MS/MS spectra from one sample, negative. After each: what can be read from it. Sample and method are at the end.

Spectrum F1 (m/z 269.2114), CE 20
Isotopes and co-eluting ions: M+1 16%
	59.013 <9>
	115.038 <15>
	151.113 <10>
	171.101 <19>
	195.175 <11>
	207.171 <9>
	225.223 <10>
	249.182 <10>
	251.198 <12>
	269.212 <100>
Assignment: Best ion formula, uncertain: C16H29O3-. tR 1.3 min.

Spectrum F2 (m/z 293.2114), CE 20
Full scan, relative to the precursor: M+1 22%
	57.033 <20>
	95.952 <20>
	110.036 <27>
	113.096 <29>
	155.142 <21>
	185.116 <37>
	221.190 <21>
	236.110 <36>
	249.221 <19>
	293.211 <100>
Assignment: Best ion formula, uncertain: C18H29O3-. tR 1.3 min.

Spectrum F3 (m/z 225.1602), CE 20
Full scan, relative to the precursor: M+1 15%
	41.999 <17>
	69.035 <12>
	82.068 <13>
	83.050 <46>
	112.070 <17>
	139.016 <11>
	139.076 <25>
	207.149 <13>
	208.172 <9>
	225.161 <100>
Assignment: Best ion formula, uncertain: C12H21N2O2-. tR 1.3 min.

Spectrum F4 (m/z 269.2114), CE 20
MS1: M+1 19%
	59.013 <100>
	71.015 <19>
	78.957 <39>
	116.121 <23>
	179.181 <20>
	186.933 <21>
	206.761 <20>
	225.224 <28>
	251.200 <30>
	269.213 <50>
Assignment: Composition C16H29O3-; not identified further. tR 1.4 min.

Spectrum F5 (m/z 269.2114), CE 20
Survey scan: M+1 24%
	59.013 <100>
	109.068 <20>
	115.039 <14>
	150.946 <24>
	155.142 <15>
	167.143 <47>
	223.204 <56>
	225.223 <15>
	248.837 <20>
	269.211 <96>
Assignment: Best ion formula, uncertain: C16H29O3-. tR 1.3 min.
Annotated peaks: 59.013 C2H3O2-; 115.039 C5H7O3-; 167.143 C11H19O-; 225.223 C15H29O- (CO2 lost); 269.211 C16H29O3- precursor

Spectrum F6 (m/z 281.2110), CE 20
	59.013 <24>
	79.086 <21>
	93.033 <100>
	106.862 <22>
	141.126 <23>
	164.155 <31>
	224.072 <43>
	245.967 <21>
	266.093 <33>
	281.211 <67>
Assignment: Best ion formula, uncertain: C17H29O3-. This scan alone may not settle the call. The spectrum may be mixed. tR 1.3 min.

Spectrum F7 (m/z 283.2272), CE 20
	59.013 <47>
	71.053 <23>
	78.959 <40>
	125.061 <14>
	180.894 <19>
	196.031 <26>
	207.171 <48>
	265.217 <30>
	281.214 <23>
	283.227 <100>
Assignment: Best ion formula, uncertain: C17H31O3-. The spectrum may be mixed. tR 1.3 min.

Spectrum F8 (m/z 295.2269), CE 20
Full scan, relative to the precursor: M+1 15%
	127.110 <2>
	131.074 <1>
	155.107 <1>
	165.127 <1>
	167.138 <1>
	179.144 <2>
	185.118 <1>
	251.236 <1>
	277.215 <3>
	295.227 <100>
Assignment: Best ion formula, uncertain: C18H31O3-. tR 1.3 min.

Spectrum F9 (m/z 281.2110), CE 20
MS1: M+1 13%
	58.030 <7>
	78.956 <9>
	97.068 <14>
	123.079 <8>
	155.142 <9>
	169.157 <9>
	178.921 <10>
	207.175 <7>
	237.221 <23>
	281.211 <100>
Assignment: Best ion formula, uncertain: C17H29O3-. tR 1.3 min.

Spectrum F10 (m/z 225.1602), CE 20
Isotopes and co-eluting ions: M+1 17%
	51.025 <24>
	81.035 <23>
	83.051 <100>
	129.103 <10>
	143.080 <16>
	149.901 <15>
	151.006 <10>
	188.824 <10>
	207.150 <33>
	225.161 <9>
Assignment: Best ion formula, uncertain: C12H21N2O2-. This scan alone may not settle the call. tR 1.3 min.
Chance of each structure for C12H22N2O2 [M-H]-: 0.10 1,8-diazacyclotetradeca-7,14-diene-7,14-diol, OC1=NCCCCCC(O)=NCCCCC1; 0.90 something else
Annotated peaks: 81.035 C5H5O-; 83.051 C5H7O-; 129.103 C6H13N2O- (C6H8O lost); 207.150 C12H19N2O- (H2O lost); 225.161 C12H21N2O2- precursor

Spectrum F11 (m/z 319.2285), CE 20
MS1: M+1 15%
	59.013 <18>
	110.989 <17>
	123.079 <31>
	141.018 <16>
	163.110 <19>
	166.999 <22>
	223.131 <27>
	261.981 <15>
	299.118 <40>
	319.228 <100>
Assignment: Small ions: 59.013 C2H3O2-. No confident formula. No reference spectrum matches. tR 1.4 min.

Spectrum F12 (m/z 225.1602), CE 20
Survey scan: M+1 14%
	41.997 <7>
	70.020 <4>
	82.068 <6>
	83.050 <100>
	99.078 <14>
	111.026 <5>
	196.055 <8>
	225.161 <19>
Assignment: Best ion formula, uncertain: C12H21N2O2-. This scan alone may not settle the call. tR 1.4 min.
Annotated peaks: 83.050 C5H7O-; 225.161 C12H21N2O2- precursor

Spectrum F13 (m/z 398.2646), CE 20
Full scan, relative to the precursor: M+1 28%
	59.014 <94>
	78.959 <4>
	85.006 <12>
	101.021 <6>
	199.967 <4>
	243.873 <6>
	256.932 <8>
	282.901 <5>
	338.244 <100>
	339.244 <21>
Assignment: Losses from the precursor: C2H4O2 to 338.244. Small ions: 59.014 C2H3O2-. Formula candidates: C20H36N3O5- (37% of fragment height). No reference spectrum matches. tR 1.3 min.

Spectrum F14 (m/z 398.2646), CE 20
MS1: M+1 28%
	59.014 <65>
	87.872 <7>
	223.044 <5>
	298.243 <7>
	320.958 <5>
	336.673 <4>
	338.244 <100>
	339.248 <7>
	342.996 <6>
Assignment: Losses from the precursor: C2H4O2 to 338.244. Small ions: 59.014 C2H3O2-. Formula candidates: C20H36N3O5- (35% of fragment height). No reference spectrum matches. tR 1.4 min.

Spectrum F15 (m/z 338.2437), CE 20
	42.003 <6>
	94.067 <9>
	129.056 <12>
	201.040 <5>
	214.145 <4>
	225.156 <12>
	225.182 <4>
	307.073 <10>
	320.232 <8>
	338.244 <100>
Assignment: Best ion formula, uncertain: C18H32N3O3-. tR 1.4 min.

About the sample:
Species named by the depositors: Mesocricetus auratus
MS platform: Agilent 6545 QTOF
Sample: chromatography: Reversed phase; Agilent InfinityLab Poroshell 120 EC-C18 (100 x 3mm,2.7um); material: Brain
Data set: Advanced Lipidomics Using UHPLC-ESI-QTOF-MS/MS Reveals Novel Lipids in Hibernating Syrian Hamsters
